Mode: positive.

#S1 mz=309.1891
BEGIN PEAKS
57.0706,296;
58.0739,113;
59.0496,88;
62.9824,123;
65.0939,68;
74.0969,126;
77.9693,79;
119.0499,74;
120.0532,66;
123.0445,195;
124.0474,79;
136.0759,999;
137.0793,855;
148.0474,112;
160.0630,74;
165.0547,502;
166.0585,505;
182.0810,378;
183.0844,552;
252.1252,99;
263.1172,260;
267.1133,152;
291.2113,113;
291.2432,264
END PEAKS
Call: The ion is C17H26NO4+. What was isolated is the M+1 isotope of that ion. tR 3.6 min.

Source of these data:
Source: Bacillus subtilis
Treatment: untreated control
Data set: ChemProp2-Xenobiotic Metabolism
Tags: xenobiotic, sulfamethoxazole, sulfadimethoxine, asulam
